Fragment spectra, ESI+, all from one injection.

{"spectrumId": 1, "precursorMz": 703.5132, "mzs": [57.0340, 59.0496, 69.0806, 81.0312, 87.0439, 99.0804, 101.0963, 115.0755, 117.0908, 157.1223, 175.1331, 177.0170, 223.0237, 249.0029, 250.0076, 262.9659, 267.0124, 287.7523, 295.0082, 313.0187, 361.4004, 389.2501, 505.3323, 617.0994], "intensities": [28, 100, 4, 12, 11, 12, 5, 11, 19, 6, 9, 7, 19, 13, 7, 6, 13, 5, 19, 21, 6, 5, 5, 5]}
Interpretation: Small ions: 157.1223 C9H17O2+, 117.0908 C6H13O2+, 115.0755 C6H11O2+, 99.0804 C6H11O+, 87.0439 C4H7O2+, 59.0496 C3H7O+, 57.0340 C3H5O+. Elutes at 9.0 min.

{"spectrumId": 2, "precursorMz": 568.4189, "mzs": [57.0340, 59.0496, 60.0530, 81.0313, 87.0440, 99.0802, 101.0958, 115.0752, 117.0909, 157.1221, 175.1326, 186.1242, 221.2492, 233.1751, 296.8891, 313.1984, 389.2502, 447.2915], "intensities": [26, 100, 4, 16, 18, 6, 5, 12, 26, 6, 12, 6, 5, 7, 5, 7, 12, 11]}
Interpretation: Small ions: 157.1221 C9H17O2+, 117.0909 C6H13O2+, 115.0752 C6H11O2+, 99.0802 C6H11O+, 87.0440 C4H7O2+, 59.0496 C3H7O+. Tentative formulas, best first: C32H58NO7+ (55% of fragment height); C30H59NNaO7+ (70% of fragment height). Elutes at 9.7 min.

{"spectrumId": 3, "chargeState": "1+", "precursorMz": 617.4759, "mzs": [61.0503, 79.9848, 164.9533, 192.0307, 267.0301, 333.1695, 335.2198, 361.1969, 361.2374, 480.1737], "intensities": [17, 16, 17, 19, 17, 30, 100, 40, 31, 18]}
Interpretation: Ion formula probably C36H66NaO6+. A better scan would help confirm this. Elutes at 9.2 min.

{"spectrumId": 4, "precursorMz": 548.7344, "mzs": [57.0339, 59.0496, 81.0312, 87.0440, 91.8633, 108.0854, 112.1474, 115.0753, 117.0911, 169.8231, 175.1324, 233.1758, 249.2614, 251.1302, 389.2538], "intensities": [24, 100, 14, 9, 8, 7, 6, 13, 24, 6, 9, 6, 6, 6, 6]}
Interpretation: Small ions: 117.0911 C6H13O2+, 115.0753 C6H11O2+, 87.0440 C4H7O2+, 59.0496 C3H7O+, 57.0339 C3H5O+. Elutes at 9.5 min.

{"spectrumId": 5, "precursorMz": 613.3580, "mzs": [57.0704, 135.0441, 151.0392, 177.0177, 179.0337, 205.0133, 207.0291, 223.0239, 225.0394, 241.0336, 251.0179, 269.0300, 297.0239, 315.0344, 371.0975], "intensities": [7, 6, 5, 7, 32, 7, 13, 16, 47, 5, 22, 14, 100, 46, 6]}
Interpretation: Tentative formulas, best first: C32H53O11+ (93% of fragment height). If right, neutral C32H52O11, [M+H]+. Under C32H53O11+: peaks explained: 371.0975 C16H19O10+, 315.0344 C12H11O10+, 297.0239 C12H9O9+, 269.0300 C11H9O8+, 251.0179 C11H7O7+, 241.0336 C10H9O7+, 225.0394 C10H9O6+, 223.0239 C10H7O6+, 207.0291 C10H7O5+, 179.0337 C9H7O4+, 177.0177 C9H5O4+, 151.0392 C8H7O3+, 135.0441 C8H7O2+, 57.0704 C4H9+. Elutes at 9.1 min.

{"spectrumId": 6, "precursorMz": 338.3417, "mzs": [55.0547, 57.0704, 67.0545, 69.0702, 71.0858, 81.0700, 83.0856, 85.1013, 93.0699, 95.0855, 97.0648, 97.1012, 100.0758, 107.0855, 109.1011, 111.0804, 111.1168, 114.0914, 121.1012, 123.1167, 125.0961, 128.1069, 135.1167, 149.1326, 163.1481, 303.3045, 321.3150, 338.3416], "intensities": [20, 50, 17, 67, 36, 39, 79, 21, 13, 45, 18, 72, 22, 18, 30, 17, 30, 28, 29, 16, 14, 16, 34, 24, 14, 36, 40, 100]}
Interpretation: Ion C22H44NO+, likely [M+H]+ of C22H43NO; structure open. Estimated probability 0.95. Elutes at 9.1 min.
Peak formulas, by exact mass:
  338.3416 precursor
  321.3150 C22H41O+ loss of NH3
  303.3045 C22H39+ loss of H2O + NH3
  163.1481 C12H19+ loss of C10H25NO
  149.1326 C11H17+ loss of C11H27NO
  135.1167 C10H15+
  128.1069 C7H14NO+
  125.0961 C8H13O+
  123.1167 C9H15+
  114.0914 C6H12NO+
  111.1168 C8H15+
  111.0804 C7H11O+
  109.1011 C8H13+
  107.0855 C8H11+
  100.0758 C5H10NO+
  97.1012 C7H13+
  97.0648 C6H9O+
  95.0855 C7H11+
  93.0699 C7H9+
  85.1013 C6H13+
  83.0856 C6H11+
  81.0700 C6H9+
  71.0858 C5H11+
  69.0702 C5H9+
  67.0545 C5H7+
  57.0704 C4H9+
  55.0547 C4H7+

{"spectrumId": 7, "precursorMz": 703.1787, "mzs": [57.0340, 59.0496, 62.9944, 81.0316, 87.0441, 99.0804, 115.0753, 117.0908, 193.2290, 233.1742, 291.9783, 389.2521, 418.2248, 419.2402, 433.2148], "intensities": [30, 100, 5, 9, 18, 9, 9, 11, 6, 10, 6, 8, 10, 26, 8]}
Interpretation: Small ions: 117.0908 C6H13O2+, 115.0753 C6H11O2+, 99.0804 C6H11O+, 87.0441 C4H7O2+, 57.0340 C3H5O+. Elutes at 9.4 min.

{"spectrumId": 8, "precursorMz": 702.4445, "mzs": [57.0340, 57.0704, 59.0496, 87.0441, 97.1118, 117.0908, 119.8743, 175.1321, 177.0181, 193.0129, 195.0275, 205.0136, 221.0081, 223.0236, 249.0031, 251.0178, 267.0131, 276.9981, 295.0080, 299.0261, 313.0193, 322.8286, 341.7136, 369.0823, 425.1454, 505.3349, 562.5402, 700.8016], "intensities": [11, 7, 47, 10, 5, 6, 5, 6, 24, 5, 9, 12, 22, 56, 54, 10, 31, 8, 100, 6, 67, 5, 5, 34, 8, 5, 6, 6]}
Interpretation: Ion formula probably C36H64NO12+. Another ion of the same compound would help confirm this. Estimated probability 0.72. Elutes at 9.0 min.
Peak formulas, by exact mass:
  369.0823 C16H17O10+
  313.0193 C12H9O10+
  295.0080 C12H7O9+
  267.0131 C11H7O8+
  251.0178 C11H7O7+
  223.0236 C10H7O6+
  193.0129 C9H5O5+
  177.0181 C9H5O4+
  175.1321 C9H19O3+
  117.0908 C6H13O2+
  87.0441 C4H7O2+
  59.0496 C3H7O+
  57.0704 C4H9+
  57.0340 C3H5O+

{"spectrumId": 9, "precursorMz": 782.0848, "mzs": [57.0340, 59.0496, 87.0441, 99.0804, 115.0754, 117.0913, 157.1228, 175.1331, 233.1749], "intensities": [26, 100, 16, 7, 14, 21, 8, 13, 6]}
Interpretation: Small ions: 157.1228 C9H17O2+, 117.0913 C6H13O2+, 115.0754 C6H11O2+, 99.0804 C6H11O+, 87.0441 C4H7O2+. Elutes at 9.3 min.

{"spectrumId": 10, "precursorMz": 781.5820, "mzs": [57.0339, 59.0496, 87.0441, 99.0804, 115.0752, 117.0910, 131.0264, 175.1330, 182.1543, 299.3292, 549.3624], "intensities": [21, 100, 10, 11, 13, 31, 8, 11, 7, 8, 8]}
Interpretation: Small ions: 117.0910 C6H13O2+, 115.0752 C6H11O2+, 99.0804 C6H11O+, 87.0441 C4H7O2+, 59.0496 C3H7O+, 57.0339 C3H5O+. Elutes at 9.3 min.

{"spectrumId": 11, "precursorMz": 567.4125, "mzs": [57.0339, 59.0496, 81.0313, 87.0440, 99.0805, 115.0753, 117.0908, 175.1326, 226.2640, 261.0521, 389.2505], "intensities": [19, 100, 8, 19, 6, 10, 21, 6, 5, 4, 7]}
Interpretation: Small ions: 117.0908 C6H13O2+, 115.0753 C6H11O2+, 99.0805 C6H11O+, 87.0440 C4H7O2+, 59.0496 C3H7O+, 57.0339 C3H5O+. Tentative formulas, best first: C28H60N2O7P+ (77% of fragment height). Elutes at 9.7 min.

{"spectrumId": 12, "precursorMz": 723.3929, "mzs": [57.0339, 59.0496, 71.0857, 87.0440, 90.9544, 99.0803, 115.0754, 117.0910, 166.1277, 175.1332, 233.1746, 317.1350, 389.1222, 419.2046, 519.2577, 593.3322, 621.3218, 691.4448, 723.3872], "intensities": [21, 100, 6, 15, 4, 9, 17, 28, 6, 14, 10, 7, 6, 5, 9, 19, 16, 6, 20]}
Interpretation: Small ions: 117.0910 C6H13O2+, 115.0754 C6H11O2+, 99.0803 C6H11O+, 87.0440 C4H7O2+, 71.0857 C5H11+, 59.0496 C3H7O+, 57.0339 C3H5O+. Tentative formulas, best first: C36H60NaO13+ (83% of fragment height). Elutes at 8.9 min.

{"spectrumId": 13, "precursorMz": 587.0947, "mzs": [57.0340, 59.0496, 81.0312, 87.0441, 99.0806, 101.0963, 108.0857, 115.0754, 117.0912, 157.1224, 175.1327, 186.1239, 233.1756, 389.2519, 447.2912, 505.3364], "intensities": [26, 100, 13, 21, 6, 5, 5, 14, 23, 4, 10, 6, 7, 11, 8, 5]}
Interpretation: Small ions: 117.0912 C6H13O2+, 115.0754 C6H11O2+, 101.0963 C6H13O+, 99.0806 C6H11O+, 87.0441 C4H7O2+, 59.0496 C3H7O+. Tentative formulas, best first: C32H20NaO10+ (57% of fragment height). Elutes at 9.9 min.

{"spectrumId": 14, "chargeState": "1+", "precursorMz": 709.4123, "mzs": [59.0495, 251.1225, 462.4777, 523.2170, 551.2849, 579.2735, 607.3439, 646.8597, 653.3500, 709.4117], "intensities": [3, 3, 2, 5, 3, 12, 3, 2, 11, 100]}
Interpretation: Losses from the precursor: C4H8 to 653.3500. Small ions: 59.0495 C3H7O+. Elutes at 9.1 min.

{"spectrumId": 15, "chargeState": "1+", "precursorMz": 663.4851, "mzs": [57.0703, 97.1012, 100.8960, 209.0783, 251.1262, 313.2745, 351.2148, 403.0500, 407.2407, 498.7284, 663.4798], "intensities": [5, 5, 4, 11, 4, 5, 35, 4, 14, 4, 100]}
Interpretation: Small ions: 97.1012 C7H13+, 57.0703 C4H9+. Elutes at 9.0 min.

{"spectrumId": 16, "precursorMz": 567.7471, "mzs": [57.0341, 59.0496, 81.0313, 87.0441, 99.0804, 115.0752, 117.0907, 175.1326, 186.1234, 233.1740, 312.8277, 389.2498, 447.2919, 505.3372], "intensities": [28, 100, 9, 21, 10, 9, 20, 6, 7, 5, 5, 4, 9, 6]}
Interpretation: Small ions: 117.0907 C6H13O2+, 115.0752 C6H11O2+, 99.0804 C6H11O+, 87.0441 C4H7O2+, 59.0496 C3H7O+. Elutes at 9.7 min.

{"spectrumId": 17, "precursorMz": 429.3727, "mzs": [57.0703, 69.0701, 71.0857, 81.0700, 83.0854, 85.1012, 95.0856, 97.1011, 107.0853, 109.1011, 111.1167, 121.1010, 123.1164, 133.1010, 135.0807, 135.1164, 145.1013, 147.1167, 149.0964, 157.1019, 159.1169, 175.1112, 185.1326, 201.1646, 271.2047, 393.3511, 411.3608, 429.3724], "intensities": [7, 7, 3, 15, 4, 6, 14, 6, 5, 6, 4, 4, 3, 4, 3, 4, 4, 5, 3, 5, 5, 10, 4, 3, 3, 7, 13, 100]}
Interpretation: Tentatively CCC(CCC(C)C1CCC2C3C(=O)C=C4CC(O)CCC4(C)C3CCC12C)C(C)C or a related isomer (C29H48O2, [M+H]+). Likely class: Steroids and steroid derivatives. Estimated probability 0.51. Elutes at 9.3 min.
Peak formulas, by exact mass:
  429.3724 precursor
  411.3608 C29H47O+ loss of H2O
  393.3511 C29H45+ loss of 2 H2O
  271.2047 C19H27O+ loss of C10H22O
  201.1646 C15H21+
  185.1326 C14H17+
  175.1112 C12H15O+
  159.1169 C12H15+
  157.1019 C12H13+
  149.0964 C10H13O+
  147.1167 C11H15+
  145.1013 C11H13+
  135.1164 C10H15+
  135.0807 C9H11O+
  133.1010 C10H13+
  123.1164 C9H15+
  111.1167 C8H15+
  109.1011 C8H13+
  107.0853 C8H11+
  97.1011 C7H13+
  95.0856 C7H11+
  85.1012 C6H13+
  83.0854 C6H11+
  81.0700 C6H9+
  71.0857 C5H11+
  69.0701 C5H9+
  57.0703 C4H9+
Possible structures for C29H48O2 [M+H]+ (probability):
  CCC(CCC(C)C1CCC2C3C(=O)C=C4CC(O)CCC4(C)C3CCC12C)C(C)C: 0.39
  Stigmastane-3,6-dione, CCC(CCC(C)C1CCC2C3CC(=O)C4CC(=O)CCC4(C)C3CCC12C)C(C)C: 0.08
  CCC(CCC(C)C1CCC2C3C(C=O)=C4CC(O)CCC4(C)C3CCC12C)C(C)C: 0.04
  CCC(CCC(C)C1CCC2C3C(=O)C(=O)C4CCCCC4(C)C3CCC12C)C(C)C: 0.03
  other: 0.46

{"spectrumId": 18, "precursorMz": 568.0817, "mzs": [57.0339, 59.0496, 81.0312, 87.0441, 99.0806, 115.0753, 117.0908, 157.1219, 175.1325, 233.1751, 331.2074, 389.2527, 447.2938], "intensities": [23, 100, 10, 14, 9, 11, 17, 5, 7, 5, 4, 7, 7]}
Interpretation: Small ions: 117.0908 C6H13O2+, 115.0753 C6H11O2+, 99.0806 C6H11O+, 87.0441 C4H7O2+, 59.0496 C3H7O+, 57.0339 C3H5O+. Elutes at 9.7 min.

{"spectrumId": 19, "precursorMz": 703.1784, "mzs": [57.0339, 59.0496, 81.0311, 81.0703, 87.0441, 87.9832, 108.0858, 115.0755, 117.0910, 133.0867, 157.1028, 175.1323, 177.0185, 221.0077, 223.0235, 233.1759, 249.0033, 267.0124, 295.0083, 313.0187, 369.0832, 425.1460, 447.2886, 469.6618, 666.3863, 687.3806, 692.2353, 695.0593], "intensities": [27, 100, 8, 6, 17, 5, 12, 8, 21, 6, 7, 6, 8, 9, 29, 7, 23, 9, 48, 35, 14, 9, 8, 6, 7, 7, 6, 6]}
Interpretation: Tentative formulas, best first: C32H37BrFN4O8+ (89% of fragment height); C23H35N4O21+ (82% of fragment height). If right, neutral C32H36BrFN4O8, [M+H]+. Under C32H37BrFN4O8+: main product ions: 267.0124 C11H12BrN2O+, 233.1759 C13H21N4+, 175.1323 C9H19O3+, 157.1028 C9H14FO+, 117.0910 C6H13O2+, 115.0755 C6H11O2+, 87.0441 C4H7O2+, 81.0703 C6H9+, 59.0496 C3H7O+, 57.0339 C3H5O+. Elutes at 9.0 min.

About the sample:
Source given for the study: environmental samples
Acquired on: Q Exactive
Sample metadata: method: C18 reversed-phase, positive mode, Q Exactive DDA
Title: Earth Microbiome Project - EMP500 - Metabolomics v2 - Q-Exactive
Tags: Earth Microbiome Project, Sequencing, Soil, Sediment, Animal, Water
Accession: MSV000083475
